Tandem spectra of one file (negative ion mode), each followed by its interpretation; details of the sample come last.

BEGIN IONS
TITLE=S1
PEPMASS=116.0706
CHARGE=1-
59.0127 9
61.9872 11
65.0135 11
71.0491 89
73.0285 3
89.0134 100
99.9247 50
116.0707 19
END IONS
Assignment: Ion formula C5H10NO2-; adduct and structure open. The spectrum may be mixed. Observed at 165 s. CE 30.

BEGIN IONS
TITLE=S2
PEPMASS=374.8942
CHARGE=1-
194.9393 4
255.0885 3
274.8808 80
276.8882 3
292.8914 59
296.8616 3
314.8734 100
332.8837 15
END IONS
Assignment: Likely inorganic or metal-containing ion. Observed at 166 s. CE 30.

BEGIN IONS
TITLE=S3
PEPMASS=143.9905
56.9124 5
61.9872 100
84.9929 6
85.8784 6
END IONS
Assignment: Likely inorganic or metal-containing ion. Observed at 168 s. CE 30.

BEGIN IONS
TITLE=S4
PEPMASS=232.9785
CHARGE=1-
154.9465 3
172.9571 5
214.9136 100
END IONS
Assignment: Likely inorganic or metal-containing ion. The spectrum may be mixed. Observed at 169 s. CE 30.

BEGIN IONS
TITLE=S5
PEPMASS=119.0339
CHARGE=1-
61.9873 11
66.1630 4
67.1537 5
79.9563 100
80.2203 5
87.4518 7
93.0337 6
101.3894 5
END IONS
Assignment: Tentative composition C4H7O4-. This scan alone may not settle the call. Some main peaks are unassigned, so the spectrum may be mixed. Observed at 170 s. CE 30.

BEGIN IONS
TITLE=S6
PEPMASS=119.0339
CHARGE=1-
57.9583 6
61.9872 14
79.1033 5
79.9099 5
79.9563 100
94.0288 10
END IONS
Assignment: Tentative composition C4H7O4-. This scan alone may not settle the call. Some main peaks are unassigned, so the spectrum may be mixed. Observed at 174 s. CE 30.

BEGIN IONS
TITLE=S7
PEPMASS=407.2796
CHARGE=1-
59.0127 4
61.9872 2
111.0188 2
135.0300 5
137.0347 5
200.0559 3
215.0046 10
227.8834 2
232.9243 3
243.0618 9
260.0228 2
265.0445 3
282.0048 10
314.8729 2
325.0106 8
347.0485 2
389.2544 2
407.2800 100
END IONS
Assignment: Tentative composition C24H39O5-. This scan alone may not settle the call. Observed at 175 s. CE 30.

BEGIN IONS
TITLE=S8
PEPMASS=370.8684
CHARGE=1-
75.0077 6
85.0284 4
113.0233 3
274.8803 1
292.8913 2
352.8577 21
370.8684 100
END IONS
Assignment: No formula scored well. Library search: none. Observed at 177 s. CE 30.

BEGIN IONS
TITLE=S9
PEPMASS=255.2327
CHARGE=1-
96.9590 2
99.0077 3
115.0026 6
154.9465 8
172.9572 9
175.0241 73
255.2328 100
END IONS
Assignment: Tentative composition C16H31O2-. The call may need more than this one scan. The spectrum may be mixed. Observed at 180 s. CE 30.

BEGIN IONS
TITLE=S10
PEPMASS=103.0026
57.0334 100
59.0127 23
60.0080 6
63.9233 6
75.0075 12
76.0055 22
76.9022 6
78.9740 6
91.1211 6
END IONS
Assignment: Precursor loses CO to 75.0075, CO2 to 59.0127. No formula scored well. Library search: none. Observed at 180 s. CE 30.

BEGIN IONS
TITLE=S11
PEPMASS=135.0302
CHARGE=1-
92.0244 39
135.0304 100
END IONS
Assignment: Ion formula C5H3N4O-; adduct and structure open. Class: Imidazopyrimidines. This scan alone may not settle the call. Observed at 192 s. CE 30.
Peak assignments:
- m/z 135.0304 C5H3N4O- (precursor)
- m/z 92.0244 C4H2N3- (HNCO lost)

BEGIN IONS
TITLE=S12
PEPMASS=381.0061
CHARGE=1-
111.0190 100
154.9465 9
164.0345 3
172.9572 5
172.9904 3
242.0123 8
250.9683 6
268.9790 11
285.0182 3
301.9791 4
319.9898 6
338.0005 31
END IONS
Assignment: Formula candidates: C11H13N2O9S2- (100% of fragment height). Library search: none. Observed at 196 s. CE 30.

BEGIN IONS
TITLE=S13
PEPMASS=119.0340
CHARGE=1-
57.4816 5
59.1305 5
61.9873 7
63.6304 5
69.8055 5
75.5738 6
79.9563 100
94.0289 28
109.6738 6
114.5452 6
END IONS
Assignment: Tentative composition C4H7O4-. This scan alone may not settle the call. Some main peaks are unassigned, so the spectrum may be mixed. Observed at 200 s. CE 30.

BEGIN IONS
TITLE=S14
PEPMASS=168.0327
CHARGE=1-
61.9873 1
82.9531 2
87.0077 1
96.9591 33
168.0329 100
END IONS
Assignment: Likely inorganic or metal-containing ion. Observed at 203 s. CE 30.

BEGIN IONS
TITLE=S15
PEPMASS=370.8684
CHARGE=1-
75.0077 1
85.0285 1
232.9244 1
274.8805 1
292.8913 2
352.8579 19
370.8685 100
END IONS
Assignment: Likely inorganic or metal-containing ion. This scan alone may not settle the call. Observed at 203 s. CE 30.

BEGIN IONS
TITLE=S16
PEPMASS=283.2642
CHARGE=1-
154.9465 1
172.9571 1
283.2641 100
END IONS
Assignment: Ion formula C18H35O2-; adduct and structure open. Observed at 210 s. CE 30.

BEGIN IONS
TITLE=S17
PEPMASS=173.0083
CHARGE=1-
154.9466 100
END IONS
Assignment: Tentative composition C5H2N4NaO2-. Another ion of the same compound would help confirm this. Some main peaks are unassigned, so the spectrum may be mixed. The spectrum may be mixed. Observed at 212 s. CE 30.

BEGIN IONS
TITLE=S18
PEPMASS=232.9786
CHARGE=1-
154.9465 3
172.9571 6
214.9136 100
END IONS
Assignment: Likely inorganic or metal-containing ion. The spectrum may be mixed. Observed at 212 s. CE 30.

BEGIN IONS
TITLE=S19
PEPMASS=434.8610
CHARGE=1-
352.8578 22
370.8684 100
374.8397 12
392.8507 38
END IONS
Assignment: Likely inorganic or metal-containing ion. Observed at 212 s. CE 30.

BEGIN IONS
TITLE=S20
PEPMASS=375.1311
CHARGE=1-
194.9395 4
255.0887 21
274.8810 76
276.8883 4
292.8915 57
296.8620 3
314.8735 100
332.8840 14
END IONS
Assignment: Ion formula C17H19N4O6-; adduct and structure open. Some main peaks are unassigned, so the spectrum may be mixed. The spectrum may be mixed. Observed at 213 s. CE 30.

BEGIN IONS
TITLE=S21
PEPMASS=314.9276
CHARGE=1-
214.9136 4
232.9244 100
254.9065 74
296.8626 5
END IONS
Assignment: Likely inorganic or metal-containing ion. Observed at 214 s. CE 30.

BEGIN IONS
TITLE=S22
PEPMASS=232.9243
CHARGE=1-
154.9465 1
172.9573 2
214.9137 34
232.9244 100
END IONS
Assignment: Likely inorganic or metal-containing ion. Observed at 218 s. CE 30.

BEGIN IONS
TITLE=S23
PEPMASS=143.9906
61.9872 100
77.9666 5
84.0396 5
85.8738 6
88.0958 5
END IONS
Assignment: Likely inorganic or metal-containing ion. Observed at 219 s. CE 30.

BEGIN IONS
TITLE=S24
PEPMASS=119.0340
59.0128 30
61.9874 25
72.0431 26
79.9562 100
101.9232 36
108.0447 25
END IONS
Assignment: Precursor loses C2H4O2 to 59.0128. No formula scored well. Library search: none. Observed at 221 s. CE 30.

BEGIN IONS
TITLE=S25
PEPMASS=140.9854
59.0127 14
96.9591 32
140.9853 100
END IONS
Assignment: Tentative composition C2H5O5S-. This scan alone may not settle the call. The spectrum may be mixed. Observed at 221 s. CE 30.
Peak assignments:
- m/z 140.9853 C2H5O5S- (precursor)
- m/z 96.9591 HO4S- (C2H4O lost)
- m/z 59.0127 C2H3O2- (H2O3S lost)

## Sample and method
Source: Mus musculus
Mass spectrometer: Thermo Q Exactive HF-X Orbitrap
This injection: extract: acetonitrile/methanol/water 4/4/2; method: HILIC negative mode; material: Liver; genotype: wild type; treatment: fed (control); chromatography: HILIC; Merck ZIC-HILIC (2.1x100 mm, 3.5 μm)
Dataset: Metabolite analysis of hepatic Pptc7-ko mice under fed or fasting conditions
